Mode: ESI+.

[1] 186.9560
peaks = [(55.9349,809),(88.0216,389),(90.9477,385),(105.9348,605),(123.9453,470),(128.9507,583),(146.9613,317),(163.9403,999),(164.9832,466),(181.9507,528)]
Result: Reads as inorganic or metal-containing ion. Eluted at 0.1 min.

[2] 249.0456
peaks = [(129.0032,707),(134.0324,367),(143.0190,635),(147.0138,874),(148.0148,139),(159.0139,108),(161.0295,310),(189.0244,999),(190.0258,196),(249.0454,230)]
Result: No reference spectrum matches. Formula candidates: C6H9N4O7+ (score 0.22, explains 78%). Losses from the precursor: C2H4O2 to 189.0244. Eluted at 0.3 min.

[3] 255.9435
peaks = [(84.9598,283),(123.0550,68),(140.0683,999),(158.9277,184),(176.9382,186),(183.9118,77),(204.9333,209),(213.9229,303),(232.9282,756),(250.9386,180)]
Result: Reads as inorganic or metal-containing ion. Eluted at 0.2 min.

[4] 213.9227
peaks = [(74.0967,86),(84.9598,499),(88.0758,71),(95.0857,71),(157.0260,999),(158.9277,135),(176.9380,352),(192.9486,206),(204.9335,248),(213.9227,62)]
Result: Reads as inorganic or metal-containing ion. Eluted at 0.1 min.

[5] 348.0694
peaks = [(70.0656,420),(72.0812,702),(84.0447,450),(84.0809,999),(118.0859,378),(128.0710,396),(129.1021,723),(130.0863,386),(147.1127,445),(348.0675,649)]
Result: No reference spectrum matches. No formula scored well. Fragments with one fitting formula: 128.0710 C6H10NO2+, 118.0859 C5H12NO2+, 84.0809 C5H10N+, 84.0447 C4H6NO+, 72.0812 C4H10N+, 70.0656 C4H8N+. Commonly read as 84.0809 (lysine or pipecolate immonium), 84.0447 (glutamate or glutamine fragment), 70.0656 (proline immonium), though other structures fit. Eluted at 0.3 min.

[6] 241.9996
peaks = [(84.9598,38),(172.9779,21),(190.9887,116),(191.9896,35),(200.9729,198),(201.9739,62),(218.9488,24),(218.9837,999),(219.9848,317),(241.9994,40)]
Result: Reads as inorganic or metal-containing ion. Eluted at 0.2 min.

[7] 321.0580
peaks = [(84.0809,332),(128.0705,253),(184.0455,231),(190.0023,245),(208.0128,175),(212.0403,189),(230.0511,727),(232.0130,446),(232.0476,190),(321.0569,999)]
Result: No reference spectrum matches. No formula scored well. Fragments with one fitting formula: 84.0809 C5H10N+. Commonly read as 84.0809 (lysine or pipecolate immonium), though other structures fit. Eluted at 0.3 min.

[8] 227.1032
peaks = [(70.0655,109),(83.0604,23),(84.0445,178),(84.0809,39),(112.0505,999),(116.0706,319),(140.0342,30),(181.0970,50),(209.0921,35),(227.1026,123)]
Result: Ion C10H15N2O4+, likely [M+H]+ of C10H14N2O4; structure open. Eluted at 0.4 min.

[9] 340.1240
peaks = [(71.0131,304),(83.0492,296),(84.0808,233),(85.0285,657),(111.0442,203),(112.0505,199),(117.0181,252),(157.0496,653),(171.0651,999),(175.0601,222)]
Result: Ion formula probably C12H22NO10+. Eluted at 0.4 min.
Annotated peaks: 175.0601 = C7H11O5+; 171.0651 = C8H11O4+; 157.0496 = C7H9O4+; 117.0181 = C4H5O4+; 111.0442 = C6H7O2+; 85.0285 = C4H5O2+; 83.0492 = C5H7O+; 71.0131 = C3H3O2+

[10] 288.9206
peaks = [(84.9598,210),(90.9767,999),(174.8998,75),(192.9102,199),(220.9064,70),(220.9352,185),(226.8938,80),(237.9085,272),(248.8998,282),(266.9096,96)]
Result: Reads as inorganic or metal-containing ion. Eluted at 0.1 min.

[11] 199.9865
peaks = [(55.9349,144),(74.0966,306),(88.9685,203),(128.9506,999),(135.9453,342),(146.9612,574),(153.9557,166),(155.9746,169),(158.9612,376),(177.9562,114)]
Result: Reads as inorganic or metal-containing ion. Eluted at 0.1 min.

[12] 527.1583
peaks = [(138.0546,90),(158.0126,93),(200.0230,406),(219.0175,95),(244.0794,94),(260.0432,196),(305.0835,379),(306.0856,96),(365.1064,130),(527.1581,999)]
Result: Ion C18H32NaO16+, likely [M+Na]+ of C18H32O16; structure open. This scan alone may not settle the call. Eluted at 0.3 min.
Annotated peaks: 527.1581 = C18H32NaO16+ precursor; 365.1064 = C12H22NaO11+; 305.0835 = C10H18NaO9+
Structure candidates for C18H32O16 [M+Na]+, most likely first: OCC(O)C1OC(OCC2OC(O)C(OC3OC(CO)C(O)C(O)C3O)C(O)C2O)C(O)C1O 0.06; OCC1OC(OCC2OC(O)C(O)C(OC3OC(CO)C(O)C(O)C3O)C2O)C(O)C(O)C1O 0.04; OCC1OC(OCC2OC(O)C(OC3OC(CO)C(O)C(O)C3O)C(O)C2O)C(O)C(O)C1O 0.03; other 0.87

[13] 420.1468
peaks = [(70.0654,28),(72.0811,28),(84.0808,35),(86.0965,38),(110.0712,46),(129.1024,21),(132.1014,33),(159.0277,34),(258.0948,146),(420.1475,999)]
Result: [M+Na]+ of C15H27NO11; a weak lead is COC1OC(CO)C(OC2OC(CO)C(O)C(O)C2NC(C)=O)C(O)C1O or something close to it. Likely class: Organooxygen compounds. This ion alone may not settle the call. Eluted at 0.4 min.
Annotated peaks: 420.1475 = C15H27NNaO11+ precursor; 258.0948 = C9H17NNaO6+; 159.0277 = C6H7O5+; 132.1014 = C6H14NO2+; 86.0965 = C5H12N+; 84.0808 = C5H10N+; 72.0811 = C4H10N+; 70.0654 = C4H8N+

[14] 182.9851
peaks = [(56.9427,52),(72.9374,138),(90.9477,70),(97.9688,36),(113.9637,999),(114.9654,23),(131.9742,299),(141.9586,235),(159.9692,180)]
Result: Reads as inorganic or metal-containing ion. Eluted at 0.1 min.

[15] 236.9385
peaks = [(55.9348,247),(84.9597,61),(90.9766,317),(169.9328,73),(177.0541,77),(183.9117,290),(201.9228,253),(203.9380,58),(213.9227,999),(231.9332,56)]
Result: Reads as inorganic or metal-containing ion. Eluted at 0.1 min.

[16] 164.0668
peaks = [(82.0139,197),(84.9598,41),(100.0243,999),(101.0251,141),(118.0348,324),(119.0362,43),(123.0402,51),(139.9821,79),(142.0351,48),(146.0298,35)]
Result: Reads as magnesium adduct ion (MgC6H10N3O+). Eluted at 0.2 min.

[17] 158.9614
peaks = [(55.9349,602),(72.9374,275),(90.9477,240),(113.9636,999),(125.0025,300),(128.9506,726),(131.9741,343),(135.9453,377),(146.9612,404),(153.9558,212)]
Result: Reads as inorganic or metal-containing ion. Eluted at 0.1 min.

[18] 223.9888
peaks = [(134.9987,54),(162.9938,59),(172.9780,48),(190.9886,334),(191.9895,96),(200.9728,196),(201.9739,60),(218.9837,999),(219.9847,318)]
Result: Reads as metal adduct ion. Eluted at 0.2 min.

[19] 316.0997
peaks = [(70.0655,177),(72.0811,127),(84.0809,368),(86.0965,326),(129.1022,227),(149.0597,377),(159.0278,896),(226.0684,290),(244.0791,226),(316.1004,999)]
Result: [M+Na]+ of C11H19NO8; best candidate, uncertain: N-Acetylmuramic Acid, CC(=O)NC1C(O)OC(CO)C(O)C1OC(C)C(=O)O. Likely class: Organooxygen compounds. This ion alone may not settle the call. Eluted at 0.4 min.
Annotated peaks: 316.1004 = C11H19NNaO8+ precursor; 244.0791 = C8H15NNaO6+; 226.0684 = C8H13NNaO5+; 159.0278 = C6H7O5+; 149.0597 = C9H9O2+; 86.0965 = C5H12N+; 84.0809 = C5H10N+; 72.0811 = C4H10N+; 70.0655 = C4H8N+

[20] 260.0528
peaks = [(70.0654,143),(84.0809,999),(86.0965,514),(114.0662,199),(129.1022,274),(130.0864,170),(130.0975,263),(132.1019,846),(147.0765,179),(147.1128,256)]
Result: Ion formula probably C6H15NO8P+. The call may need more than this one scan. Eluted at 0.3 min.
Annotated peaks: 130.0864 = C6H12NO2+; 86.0965 = C5H12N+; 84.0809 = C5H10N+; 70.0654 = C4H8N+
Structure candidates for C6H14NO8P [M+H]+, most likely first: glycero-3-phosphoserine, NC(COP(=O)(O)OCC(O)CO)C(=O)O 0.39; other 0.61

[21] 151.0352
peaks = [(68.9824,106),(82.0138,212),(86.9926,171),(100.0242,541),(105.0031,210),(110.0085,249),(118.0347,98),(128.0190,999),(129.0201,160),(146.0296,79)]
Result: Reads as magnesium adduct ion (MgC5H7N2O2+). Eluted at 0.2 min.

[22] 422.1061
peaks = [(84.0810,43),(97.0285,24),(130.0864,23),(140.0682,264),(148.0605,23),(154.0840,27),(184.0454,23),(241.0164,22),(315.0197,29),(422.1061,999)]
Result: Ion formula probably C14H25KNO11+. This ion alone may not settle the call. Eluted at 0.3 min.

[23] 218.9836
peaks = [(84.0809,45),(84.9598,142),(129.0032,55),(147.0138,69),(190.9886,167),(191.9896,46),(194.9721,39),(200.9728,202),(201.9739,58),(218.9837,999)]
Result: Ion formula probably C7H4N2NaO3S+. The call may need more than this one scan. Eluted at 0.2 min.
Annotated peaks: 218.9837 = C7H4N2NaO3S+ precursor; 190.9886 = C6H4N2NaO2S+

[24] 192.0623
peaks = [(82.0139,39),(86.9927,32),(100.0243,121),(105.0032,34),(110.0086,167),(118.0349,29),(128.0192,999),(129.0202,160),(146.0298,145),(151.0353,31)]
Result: Ion formula probably C8H11NNaO3+. This ion alone may not settle the call. Much of the strong signal is not assigned to this ion. Eluted at 0.2 min.

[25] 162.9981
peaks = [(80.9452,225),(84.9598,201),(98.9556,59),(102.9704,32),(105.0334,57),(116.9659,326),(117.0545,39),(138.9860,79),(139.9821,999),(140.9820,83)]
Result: Reads as inorganic or metal-containing ion. Eluted at 0.1 min.

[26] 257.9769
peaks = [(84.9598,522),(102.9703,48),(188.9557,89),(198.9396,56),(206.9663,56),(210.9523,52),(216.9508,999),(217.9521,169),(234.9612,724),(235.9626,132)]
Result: Reads as inorganic or metal-containing ion. Eluted at 0.3 min.

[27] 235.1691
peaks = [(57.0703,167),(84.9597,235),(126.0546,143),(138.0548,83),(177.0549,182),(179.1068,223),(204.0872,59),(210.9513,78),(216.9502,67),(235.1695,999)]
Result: Ion formula probably C15H23O2+. Eluted at 0.2 min.

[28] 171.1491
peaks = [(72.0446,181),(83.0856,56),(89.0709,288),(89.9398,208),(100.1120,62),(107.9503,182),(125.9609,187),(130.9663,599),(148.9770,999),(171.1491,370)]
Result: Ion formula probably C9H19N2O+. Much of the strong signal is not assigned to this ion. Eluted at 0.0 min.

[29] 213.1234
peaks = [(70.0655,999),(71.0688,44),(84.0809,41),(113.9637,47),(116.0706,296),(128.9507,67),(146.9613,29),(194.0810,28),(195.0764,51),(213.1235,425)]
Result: Likely Pro-Pro, O=C(O)C1CCCN1C(=O)C1CCCN1 or a close isomer (C10H16N2O3, [M+H]+). Likely class: Carboxylic acids and derivatives. Eluted at 0.4 min.
Annotated peaks: 213.1235 = C10H17N2O3+ precursor; 116.0706 = C5H10NO2+; 84.0809 = C5H10N+; 70.0655 = C4H8N+
Structure candidates for C10H16N2O3 [M+H]+, most likely first: Pro-Pro, O=C(O)C1CCCN1C(=O)C1CCCN1 0.72; other 0.28

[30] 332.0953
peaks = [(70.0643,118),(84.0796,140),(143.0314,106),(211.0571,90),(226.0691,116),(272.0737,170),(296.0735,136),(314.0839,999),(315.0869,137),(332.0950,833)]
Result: [M+Na]+ of C11H19NO9; a weak lead is CC(=O)NC1CC(O)(C(=O)O)OC(C(O)C(O)CO)C1O or something close to it. Eluted at 0.3 min.
Annotated peaks: 332.0950 = C11H19NNaO9+ precursor; 314.0839 = C11H17NNaO8+; 272.0737 = C9H15NNaO7+; 226.0691 = C8H13NNaO5+; 211.0571 = C8H12NaO5+; 143.0314 = C4H8NaO4+; 70.0643 = C4H8N+
Structure candidates for C11H19NO9 [M+Na]+, most likely first: N-acetylneuraminate, CC(=O)NC1C(O)CC(O)(C(=O)O)OC1C(O)C(O)CO 0.28; CC(=O)NC(O)(CC(=O)C(=O)O)CC(O)C(O)C(O)CO 0.08; CC(=O)N(O)C1C(O)CC(O)(C(=O)O)OC1CC(O)CO 0.07; CC(=O)NC1CC(O)(C(=O)O)OC(C(O)C(O)CO)C1O 0.07; other 0.50

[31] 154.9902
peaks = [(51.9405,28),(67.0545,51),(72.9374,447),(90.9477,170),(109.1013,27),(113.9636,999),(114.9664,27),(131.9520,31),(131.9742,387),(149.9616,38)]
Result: Reads as inorganic or metal-containing ion. Eluted at 0.1 min.

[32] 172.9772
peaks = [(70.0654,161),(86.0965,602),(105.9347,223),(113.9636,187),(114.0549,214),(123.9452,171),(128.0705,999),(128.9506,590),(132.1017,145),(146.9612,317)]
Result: Reads as inorganic or metal-containing ion. Eluted at 0.4 min.

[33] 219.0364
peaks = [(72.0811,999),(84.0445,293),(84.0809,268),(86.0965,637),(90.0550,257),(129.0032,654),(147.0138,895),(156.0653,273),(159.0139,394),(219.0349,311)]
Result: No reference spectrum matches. No formula scored well. Fragments with one fitting formula: 84.0445 C4H6NO+. Commonly read as 84.0445 (glutamate or glutamine fragment), though other structures fit. Eluted at 0.3 min.

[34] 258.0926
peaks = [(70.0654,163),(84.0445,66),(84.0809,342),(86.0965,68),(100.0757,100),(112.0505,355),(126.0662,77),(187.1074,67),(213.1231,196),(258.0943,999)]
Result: Ion formula probably C9H17NNaO6+. This ion alone may not settle the call. Eluted at 0.4 min.
Annotated peaks: 258.0943 = C9H17NNaO6+ precursor; 100.0757 = C5H10NO+; 86.0965 = C5H12N+; 84.0809 = C5H10N+; 84.0445 = C4H6NO+; 70.0654 = C4H8N+

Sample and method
Species: Mus musculus
Mass spectrometer: Q Exactive
Material: feces
Method: C18 UHPLC, Q Exactive, positive mode
Strain: C57BL/6N
Data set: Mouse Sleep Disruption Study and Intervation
